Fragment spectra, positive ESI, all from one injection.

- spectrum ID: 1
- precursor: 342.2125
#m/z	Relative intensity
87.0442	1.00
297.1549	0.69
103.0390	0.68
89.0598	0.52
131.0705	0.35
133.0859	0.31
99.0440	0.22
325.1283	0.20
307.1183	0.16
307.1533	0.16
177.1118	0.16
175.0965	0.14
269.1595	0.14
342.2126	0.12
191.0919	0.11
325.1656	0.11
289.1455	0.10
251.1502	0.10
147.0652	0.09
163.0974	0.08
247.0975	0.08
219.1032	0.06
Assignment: Mass differences fit C2H7N to 297.1549. Ion C14H32NO8+, likely [M+NH4]+ of C14H28O8; structure open. Confidence 0.90. Elutes at 186 s.
Possible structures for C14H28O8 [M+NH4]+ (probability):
  CCOC(=O)COCCOCCOCCOCCOCCO: 0.13
  formylmethyl hexaethylene glycol, O=CCOCCOCCOCCOCCOCCOCCO: 0.09
  none of these: 0.78

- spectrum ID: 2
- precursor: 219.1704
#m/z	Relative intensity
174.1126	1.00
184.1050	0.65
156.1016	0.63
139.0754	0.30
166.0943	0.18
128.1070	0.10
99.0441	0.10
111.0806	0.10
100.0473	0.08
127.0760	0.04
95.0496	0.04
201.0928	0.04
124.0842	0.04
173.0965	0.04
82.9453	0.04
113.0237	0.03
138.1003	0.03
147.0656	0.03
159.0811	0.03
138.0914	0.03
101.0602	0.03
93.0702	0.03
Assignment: Mass differences fit C2H7N to 174.1126, C3H9NO2 to 128.1070. Ion C10H23N2O3+, likely [M+NH4]+ of C10H19NO3; structure open. Confidence 0.79. Elutes at 180 s.

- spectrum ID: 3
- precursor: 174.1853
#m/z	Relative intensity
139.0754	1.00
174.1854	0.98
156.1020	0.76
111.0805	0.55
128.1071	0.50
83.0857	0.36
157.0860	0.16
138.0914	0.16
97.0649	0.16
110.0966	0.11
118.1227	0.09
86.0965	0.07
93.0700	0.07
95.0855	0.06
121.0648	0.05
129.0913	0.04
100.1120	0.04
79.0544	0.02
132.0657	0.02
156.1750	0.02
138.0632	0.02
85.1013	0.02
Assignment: Fragments: 118.1227 C6H16NO+, 83.0857 C6H11+. Ion formula C10H24NO+; adduct and structure open. Much of the strong signal is not assigned to this ion. Elutes at 180 s.

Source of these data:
Source given for the study: environmental samples
Instrument: Q Exactive
Study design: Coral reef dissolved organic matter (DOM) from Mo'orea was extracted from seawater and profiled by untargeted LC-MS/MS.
Setting: coral reef, Mo'orea
Material: seawater DOM (PPL extract)
Method: Q Exactive LC-MS/MS, PPL extract
Study: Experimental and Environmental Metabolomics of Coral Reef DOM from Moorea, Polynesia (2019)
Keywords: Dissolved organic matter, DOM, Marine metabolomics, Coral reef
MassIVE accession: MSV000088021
